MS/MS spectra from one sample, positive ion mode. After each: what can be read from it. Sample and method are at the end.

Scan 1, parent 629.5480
629.545 100 C39H74NaO4+ precursor
347.290 9 C21H40NaO2+
357.276 4 C22H38NaO2+
305.243 3
181.084 2 C8H14NaO3+
626.519 2
329.160 2
-> Likely formula C39H74O4 ([M+Na]+, ion C39H74NaO4+). This ion alone may not settle the call. RT 623 s.

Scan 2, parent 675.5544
675.554 100 C40H76NaO6+ precursor
363.250 15 C20H36NaO4+
477.394 6 C30H53O4+
339.324 6 C22H43O2+
313.164 4
478.396 4
364.253 4
672.602 3
255.121 3 C11H20NaO5+
673.521 3
329.154 2
-> Best ion formula, uncertain: C40H76NaO6+. RT 589 s.

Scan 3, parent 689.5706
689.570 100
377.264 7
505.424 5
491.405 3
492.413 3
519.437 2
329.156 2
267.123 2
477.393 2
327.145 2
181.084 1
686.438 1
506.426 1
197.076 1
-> Best ion formula, uncertain: C43H77O6+. This scan alone may not settle the call. RT 579 s.

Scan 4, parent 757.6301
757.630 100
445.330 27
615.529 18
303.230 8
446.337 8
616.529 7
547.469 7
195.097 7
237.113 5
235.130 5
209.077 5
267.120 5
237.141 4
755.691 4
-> Best ion formula, uncertain: C46H86NaO6+. This scan alone may not settle the call. RT 653 s.

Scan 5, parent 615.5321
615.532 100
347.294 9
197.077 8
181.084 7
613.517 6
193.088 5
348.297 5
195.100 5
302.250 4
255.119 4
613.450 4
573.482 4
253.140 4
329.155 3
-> Best ion formula, uncertain: C38H72NaO4+. This ion alone may not settle the call. RT 591 s.

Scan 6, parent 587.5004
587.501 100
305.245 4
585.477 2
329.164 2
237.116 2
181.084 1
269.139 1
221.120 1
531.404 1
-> Best ion formula, uncertain: C36H68NaO4+. RT 577 s.

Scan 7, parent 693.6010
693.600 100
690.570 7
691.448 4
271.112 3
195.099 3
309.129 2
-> Best ion formula, uncertain: C43H81O6+. This ion alone may not settle the call. RT 623 s.

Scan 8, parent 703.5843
703.583 100 C42H80NaO6+ precursor
391.282 12 C22H40NaO4+
181.081 4
392.288 4
477.393 3
255.119 3 C11H20NaO5+
491.414 2
197.077 2
701.386 2
381.187 2
413.220 2
307.156 2
505.422 2
-> Best ion formula, uncertain: C42H80NaO6+. RT 655 s.

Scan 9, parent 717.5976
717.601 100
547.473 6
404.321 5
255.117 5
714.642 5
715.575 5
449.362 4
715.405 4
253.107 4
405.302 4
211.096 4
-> Best ion formula, uncertain: C43H82NaO6+. This scan alone may not settle the call. RT 657 s.

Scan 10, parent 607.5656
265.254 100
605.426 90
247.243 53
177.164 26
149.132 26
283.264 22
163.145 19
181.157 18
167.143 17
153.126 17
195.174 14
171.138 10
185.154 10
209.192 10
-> The ion is C39H75O4+. This scan alone may not settle the call. RT 623 s.

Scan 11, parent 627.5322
627.533 100 C39H72NaO4+ precursor
345.278 17 C23H37O2+
625.515 8
346.278 5
237.110 2 C11H18NaO4+
585.488 2
305.246 2 C20H33O2+
197.077 1 C8H14NaO4+
625.299 1
295.150 1
586.492 1
347.285 1
223.094 1 C10H16NaO4+
309.128 1
-> Likely formula C39H72O4 ([M+Na]+, ion C39H72NaO4+). This scan alone may not settle the call. RT 576 s.

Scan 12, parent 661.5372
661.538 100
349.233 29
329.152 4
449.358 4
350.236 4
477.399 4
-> Best ion formula, uncertain: C39H74NaO6+. RT 567 s.

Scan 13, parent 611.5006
357.274 100 C22H38NaO2+
611.499 17 C38H68NaO4+ precursor
358.279 15
299.195 8
302.249 5
295.155 4
609.359 4
209.077 3
223.098 3
347.286 3
359.284 2
265.105 2
-> Likely formula C38H68O4 ([M+Na]+, ion C38H68NaO4+). Likely class: Fatty Acyls. RT 588 s.
Structure candidates for C38H68O4 [M+Na]+, most likely first: CCC=CCC=CCC=CCCCCCCCCCCCC(=O)OC(CCCCCCCCCCCCC)CC(=O)O 0.30; CCC=CCC=CCC=CCCCCCCCCCCCC(=O)OC(CCCCCCCCCCCCCC)C(=O)O 0.10; CCC=CCC=CCC=CCCCCCCCCCCCC(=O)OC(CCCCCCCCCCC)CCCC(=O)O 0.08; CCC=CCC=CCC=CCCCCCCCCCCCC(=O)OC(CC)CCCCCCCCCCCCC(=O)O 0.06; other 0.46

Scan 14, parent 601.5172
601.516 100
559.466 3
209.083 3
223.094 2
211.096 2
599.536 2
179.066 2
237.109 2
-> The ion is C37H70NaO4+. This ion alone may not settle the call. RT 567 s.

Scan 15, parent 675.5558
675.555 100 C40H76NaO6+ precursor
363.249 10 C20H36NaO4+
505.424 4
519.440 4 C33H59O4+
491.406 3
477.400 2
673.354 2
478.397 2
239.122 2
211.094 2 C9H16NaO4+
364.254 2
-> Best ion formula, uncertain: C40H76NaO6+. RT 553 s.

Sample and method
Acquired on: maXis
Run type: standard
Material: synthetic acyl ester mixture with fatty acid C20:0
Method: LC-MS/MS, maXis Q-ToF, positive mode
Study: Synthetic mixtures of acyl esters
Keywords: acyl esters, lipid
